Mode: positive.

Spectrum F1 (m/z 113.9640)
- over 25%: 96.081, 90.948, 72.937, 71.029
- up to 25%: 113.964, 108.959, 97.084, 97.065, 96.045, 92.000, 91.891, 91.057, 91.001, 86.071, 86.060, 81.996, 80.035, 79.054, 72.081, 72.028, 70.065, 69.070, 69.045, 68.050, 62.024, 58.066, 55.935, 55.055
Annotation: Probably not a sample metabolite as such: iron adduct ion, FeC2H4NO+. This scan alone may not settle the call. Elutes at 2.5 min.

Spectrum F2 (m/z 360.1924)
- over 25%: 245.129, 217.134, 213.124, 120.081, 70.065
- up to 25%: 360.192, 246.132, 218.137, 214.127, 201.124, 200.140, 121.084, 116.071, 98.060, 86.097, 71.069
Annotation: Likely Phe-Pro-Pro, NC(Cc1ccccc1)C(=O)N1CCCC1C(=O)N1CCCC1C(=O)O or a close isomer (C19H25N3O4, [M+H]+). Likely class: Polypeptides. Elutes at 2.6 min.
Ranked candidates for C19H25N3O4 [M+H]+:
- 0.75 Phe-Pro-Pro, NC(Cc1ccccc1)C(=O)N1CCCC1C(=O)N1CCCC1C(=O)O
- 0.25 something else
Peak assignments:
- 360.192 = precursor
- 245.129 = C14H17N2O2+ loss of C5H9NO2
- 217.134 = C13H17N2O+ loss of C6H9NO3
- 213.124 = C10H17N2O3+ loss of C9H9NO
- 120.081 = C8H10N+
- 116.071 = C5H10NO2+
- 86.097 = C5H12N+
- 70.065 = C4H8N+

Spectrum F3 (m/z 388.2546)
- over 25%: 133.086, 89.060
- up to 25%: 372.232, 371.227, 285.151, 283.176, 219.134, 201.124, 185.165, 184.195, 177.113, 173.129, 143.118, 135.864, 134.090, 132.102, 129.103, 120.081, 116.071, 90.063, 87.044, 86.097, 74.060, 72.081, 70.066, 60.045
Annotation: [M+NH4]+ of C16H34O9, probably Octaethylene glycol, OCCOCCOCCOCCOCCOCCOCCOCCO. Likely class: Organooxygen compounds. Elutes at 2.4 min.
Ranked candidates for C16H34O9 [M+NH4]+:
- 0.87 Octaethylene glycol, OCCOCCOCCOCCOCCOCCOCCOCCO
- 0.13 something else
Peak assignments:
- 371.227 = C16H35O9+ loss of NH3
- 177.113 = C8H17O4+
- 133.086 = C6H13O3+
- 89.060 = C4H9O2+
- 87.044 = C4H7O2+

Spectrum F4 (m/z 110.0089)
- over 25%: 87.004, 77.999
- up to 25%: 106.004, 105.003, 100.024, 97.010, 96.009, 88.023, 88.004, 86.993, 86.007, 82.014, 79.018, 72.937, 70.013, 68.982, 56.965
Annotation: Probably not a sample metabolite as such: magnesium adduct ion, MgC3H4NO2+. Elutes at 2.3 min.

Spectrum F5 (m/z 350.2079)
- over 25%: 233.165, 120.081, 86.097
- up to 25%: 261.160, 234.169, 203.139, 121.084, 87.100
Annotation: Tentatively Phe-Ile-Ala, CCC(C)C(NC(=O)C(N)Cc1ccccc1)C(=O)NC(C)C(=O)O or a related isomer (C18H27N3O4, [M+H]+). Likely class: Polypeptides. Elutes at 2.4 min.
Ranked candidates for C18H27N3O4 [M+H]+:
- 0.07 Phe-Ile-Ala, CCC(C)C(NC(=O)C(N)Cc1ccccc1)C(=O)NC(C)C(=O)O
- 0.06 Leu-Phe-Ala, CC(C)CC(N)C(=O)NC(Cc1ccccc1)C(=O)NC(C)C(=O)O
- 0.04 Ile-Phe-Ala, CCC(C)C(N)C(=O)NC(Cc1ccccc1)C(=O)NC(C)C(=O)O
- 0.03 Phe-Ala-Ile, CCC(C)C(NC(=O)C(C)NC(=O)C(N)Cc1ccccc1)C(=O)O
- 0.80 something else
Peak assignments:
- 261.160 = C15H21N2O2+ loss of C3H7NO2
- 233.165 = C14H21N2O+ loss of C4H7NO3
- 203.139 = C9H19N2O3+ loss of C9H9NO
- 120.081 = C8H10N+
- 86.097 = C5H12N+

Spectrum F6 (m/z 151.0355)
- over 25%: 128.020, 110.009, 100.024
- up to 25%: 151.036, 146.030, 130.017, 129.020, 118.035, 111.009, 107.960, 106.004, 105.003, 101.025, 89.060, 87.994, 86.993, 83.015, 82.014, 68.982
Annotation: Probably not a sample metabolite as such: magnesium adduct ion, MgC5H7N2O2+. Elutes at 2.6 min.

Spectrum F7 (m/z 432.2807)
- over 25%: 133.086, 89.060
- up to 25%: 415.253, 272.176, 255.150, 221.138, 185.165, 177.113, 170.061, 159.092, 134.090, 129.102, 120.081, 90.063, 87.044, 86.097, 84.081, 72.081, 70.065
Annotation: [M+NH4]+ of C18H38O10, probably Nonaethylene glycol, OCCOCCOCCOCCOCCOCCOCCOCCOCCO. Likely class: Organooxygen compounds. Elutes at 2.5 min.
Ranked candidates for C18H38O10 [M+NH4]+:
- 0.84 Nonaethylene glycol, OCCOCCOCCOCCOCCOCCOCCOCCOCCO
- 0.16 something else
Peak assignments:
- 415.253 = C18H39O10+ loss of NH3
- 177.113 = C8H17O4+
- 133.086 = C6H13O3+
- 89.060 = C4H9O2+
- 87.044 = C4H7O2+

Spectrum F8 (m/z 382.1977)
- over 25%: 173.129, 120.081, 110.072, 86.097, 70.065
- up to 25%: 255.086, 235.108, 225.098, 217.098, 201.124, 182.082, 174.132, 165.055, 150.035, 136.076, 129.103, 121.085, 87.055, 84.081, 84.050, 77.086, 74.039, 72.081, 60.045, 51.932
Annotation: C18H28N3O6+; most likely C18H27N3O6 as [M+H]+. No structure assigned. Likely class: Polypeptides. Elutes at 2.3 min.
Ranked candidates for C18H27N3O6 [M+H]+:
- 0.30 Ser-Leu-Tyr, CC(C)CC(NC(=O)C(N)CO)C(=O)NC(Cc1ccc(O)cc1)C(=O)O
- 0.12 Ser-Ile-Tyr, CCC(C)C(NC(=O)C(N)CO)C(=O)NC(Cc1ccc(O)cc1)C(=O)O
- 0.58 something else
Peak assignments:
- 235.108 = C12H15N2O3+ loss of C6H13NO3
- 217.098 = C12H13N2O2+ loss of C6H15NO4
- 201.124 = C9H17N2O3+ loss of C9H11NO3
- 182.082 = C9H12NO3+
- 173.129 = C8H17N2O2+
- 165.055 = C9H9O3+
- 136.076 = C8H10NO+
- 129.103 = C6H13N2O+
- 120.081 = C8H10N+
- 110.072 = C5H8N3+
- 87.055 = C3H7N2O+
- 86.097 = C5H12N+
- 84.081 = C5H10N+
- 72.081 = C4H10N+
- 70.065 = C4H8N+
- 60.045 = C2H6NO+

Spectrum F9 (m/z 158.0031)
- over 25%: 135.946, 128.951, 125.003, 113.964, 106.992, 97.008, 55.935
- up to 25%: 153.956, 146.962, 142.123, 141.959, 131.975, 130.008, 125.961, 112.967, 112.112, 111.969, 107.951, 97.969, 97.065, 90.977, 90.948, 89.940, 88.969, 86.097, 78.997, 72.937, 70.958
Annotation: Probably not a sample metabolite as such: iron adduct ion, FeC5H10O2+. This scan alone may not settle the call. Elutes at 2.4 min.

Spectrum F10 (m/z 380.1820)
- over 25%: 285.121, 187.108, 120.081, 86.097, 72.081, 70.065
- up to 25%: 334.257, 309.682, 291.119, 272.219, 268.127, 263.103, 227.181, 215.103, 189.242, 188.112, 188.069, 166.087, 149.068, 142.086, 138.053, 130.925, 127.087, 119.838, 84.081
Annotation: Tentatively Asp-Val-Phe, CC(C)C(NC(=O)C(N)CC(=O)O)C(=O)NC(Cc1ccccc1)C(=O)O or a related isomer (C18H25N3O6, [M+H]+). Elutes at 2.6 min.
Ranked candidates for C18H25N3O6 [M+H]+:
- 0.18 Asp-Val-Phe, CC(C)C(NC(=O)C(N)CC(=O)O)C(=O)NC(Cc1ccccc1)C(=O)O
- 0.82 something else
Peak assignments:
- 285.121 = C13H19NO6+•
- 263.103 = C13H15N2O4+ loss of C5H11NO2
- 215.103 = C9H15N2O4+ loss of C9H11NO2
- 187.108 = C8H15N2O3+ loss of C10H11NO3
- 166.087 = C9H12NO2+
- 142.086 = C7H12NO2+
- 127.087 = C6H11N2O+
- 120.081 = C8H10N+
- 86.097 = C5H12N+
- 84.081 = C5H10N+
- 72.081 = C4H10N+
- 70.065 = C4H8N+

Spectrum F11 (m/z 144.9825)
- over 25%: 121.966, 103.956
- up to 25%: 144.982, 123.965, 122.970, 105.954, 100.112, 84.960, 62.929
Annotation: Likely inorganic or metal-containing ion. Elutes at 2.5 min.

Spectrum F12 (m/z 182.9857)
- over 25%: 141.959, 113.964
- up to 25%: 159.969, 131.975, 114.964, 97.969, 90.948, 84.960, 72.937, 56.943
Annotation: Likely inorganic or metal-containing ion. Elutes at 2.6 min.

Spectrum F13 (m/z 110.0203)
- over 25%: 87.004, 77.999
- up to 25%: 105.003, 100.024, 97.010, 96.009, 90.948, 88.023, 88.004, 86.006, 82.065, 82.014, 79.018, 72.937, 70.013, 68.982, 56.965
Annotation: Probably not a sample metabolite as such: magnesium adduct ion, MgC2H4N3O+. Elutes at 2.3 min.

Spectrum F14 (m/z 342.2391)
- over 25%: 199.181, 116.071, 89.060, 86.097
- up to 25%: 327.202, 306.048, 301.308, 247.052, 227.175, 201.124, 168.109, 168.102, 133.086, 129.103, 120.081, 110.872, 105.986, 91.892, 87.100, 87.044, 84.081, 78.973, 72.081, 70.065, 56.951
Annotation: Tentatively Leu-Ile-Pro, CCC(C)C(NC(=O)C(N)CC(C)C)C(=O)N1CCCC1C(=O)O or a related isomer (C17H31N3O4, [M+H]+). Elutes at 2.3 min.
Ranked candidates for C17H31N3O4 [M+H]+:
- 0.06 Ile-Ile-Pro, CCC(C)C(N)C(=O)NC(C(=O)N1CCCC1C(=O)O)C(C)CC
- 0.03 Ile-Leu-Pro, CCC(C)C(N)C(=O)NC(CC(C)C)C(=O)N1CCCC1C(=O)O
- 0.03 Leu-Ile-Pro, CCC(C)C(NC(=O)C(N)CC(C)C)C(=O)N1CCCC1C(=O)O
- 0.88 something else
Peak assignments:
- 227.175 = C12H23N2O2+ loss of C5H9NO2
- 201.124 = C9H17N2O3+ loss of C8H15NO
- 199.181 = C11H23N2O+ loss of C6H9NO3
- 168.102 = C9H14NO2+ loss of C8H18N2O2
- 120.081 = C8H10N+
- 116.071 = C5H10NO2+
- 87.044 = C4H7O2+
- 86.097 = C5H12N+
- 70.065 = C4H8N+

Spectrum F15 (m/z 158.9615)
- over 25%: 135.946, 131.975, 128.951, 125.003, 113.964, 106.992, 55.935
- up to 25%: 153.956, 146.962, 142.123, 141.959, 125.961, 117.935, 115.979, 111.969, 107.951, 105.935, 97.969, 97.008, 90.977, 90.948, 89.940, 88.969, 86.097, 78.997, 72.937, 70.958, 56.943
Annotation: Likely inorganic or metal-containing ion. Elutes at 2.3 min.

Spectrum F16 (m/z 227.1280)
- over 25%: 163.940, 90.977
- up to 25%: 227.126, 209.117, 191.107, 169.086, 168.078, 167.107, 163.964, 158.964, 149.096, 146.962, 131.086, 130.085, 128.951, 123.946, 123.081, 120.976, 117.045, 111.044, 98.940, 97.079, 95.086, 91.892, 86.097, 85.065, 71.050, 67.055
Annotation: Mass differences fit 2 H2O to 191.107. Fragments with one fitting formula: 167.107 C10H15O2+, 149.096 C10H13O+, 123.081 C8H11O+, 117.045 C7H5N2+, 111.044 C6H7O2+, 95.086 C7H11+, 86.097 C5H12N+, 85.065 C5H9O+, 71.050 C4H7O+, 67.055 C5H7+. Elutes at 2.4 min.

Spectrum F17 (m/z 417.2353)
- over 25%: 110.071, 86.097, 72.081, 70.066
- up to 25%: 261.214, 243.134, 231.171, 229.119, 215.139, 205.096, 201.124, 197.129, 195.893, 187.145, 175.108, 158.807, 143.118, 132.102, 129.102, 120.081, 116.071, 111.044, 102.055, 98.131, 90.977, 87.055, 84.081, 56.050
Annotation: Best ion formula, uncertain: C18H33N4O7+. Elutes at 2.3 min.
Peak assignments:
- 243.134 = C11H19N2O4+ loss of C7H14N2O3
- 231.171 = C11H23N2O3+ loss of C7H10N2O4
- 229.119 = C10H17N2O4+ loss of C8H16N2O3
- 215.139 = C10H19N2O3+
- 201.124 = C9H17N2O3+
- 197.129 = C10H17N2O2+
- 187.145 = C9H19N2O2+
- 175.108 = C7H15N2O3+
- 143.118 = C7H15N2O+
- 132.102 = C6H14NO2+
- 129.102 = C6H13N2O+
- 120.081 = C8H10N+
- 116.071 = C5H10NO2+
- 111.044 = C6H7O2+
- 110.071 = C5H8N3+
- 102.055 = C4H8NO2+
- 87.055 = C3H7N2O+
- 86.097 = C5H12N+
- 84.081 = C5H10N+
- 72.081 = C4H10N+
- 70.066 = C4H8N+
- 56.050 = C3H6N+

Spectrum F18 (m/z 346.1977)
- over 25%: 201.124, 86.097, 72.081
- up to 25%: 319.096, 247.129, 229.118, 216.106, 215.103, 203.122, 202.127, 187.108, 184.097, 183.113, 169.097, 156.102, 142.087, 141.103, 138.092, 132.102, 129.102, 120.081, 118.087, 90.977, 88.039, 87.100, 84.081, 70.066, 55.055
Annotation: Tentatively Asp-Leu-Val, CC(C)CC(NC(=O)C(N)CC(=O)O)C(=O)NC(C(=O)O)C(C)C or a related isomer (C15H27N3O6, [M+H]+). Elutes at 2.3 min.
Ranked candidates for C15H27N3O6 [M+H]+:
- 0.08 Asp-Leu-Val, CC(C)CC(NC(=O)C(N)CC(=O)O)C(=O)NC(C(=O)O)C(C)C
- 0.07 Asp-Ile-Val, CCC(C)C(NC(=O)C(N)CC(=O)O)C(=O)NC(C(=O)O)C(C)C
- 0.85 something else
Peak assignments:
- 229.118 = C10H17N2O4+ loss of C5H11NO2
- 215.103 = C9H15N2O4+ loss of C6H13NO2
- 201.124 = C9H17N2O3+ loss of C6H11NO3
- 187.108 = C8H15N2O3+ loss of C7H13NO3
- 183.113 = C9H15N2O2+ loss of C6H13NO4
- 169.097 = C8H13N2O2+ loss of C7H15NO4
- 156.102 = C8H14NO2+ loss of C7H14N2O4
- 141.103 = C7H13N2O+
- 118.087 = C5H12NO2+
- 86.097 = C5H12N+
- 72.081 = C4H10N+
- 70.066 = C4H8N+

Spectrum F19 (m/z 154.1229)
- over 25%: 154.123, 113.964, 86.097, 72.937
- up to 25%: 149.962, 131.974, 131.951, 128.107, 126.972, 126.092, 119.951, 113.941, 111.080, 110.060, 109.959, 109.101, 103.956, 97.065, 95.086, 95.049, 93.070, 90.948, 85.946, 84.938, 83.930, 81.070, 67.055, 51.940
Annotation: Likely inorganic or metal-containing ion. Elutes at 2.4 min.

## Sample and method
Organism or sample type: Homo sapiens
Mass spectrometer: Q Exactive
Study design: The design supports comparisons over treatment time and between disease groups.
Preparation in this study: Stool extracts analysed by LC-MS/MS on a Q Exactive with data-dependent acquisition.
Sample metadata: time: week 3; material: feces; clinical group: inflammatory bowel disease
Title: Untargeted Metabolomics Samples UCSD
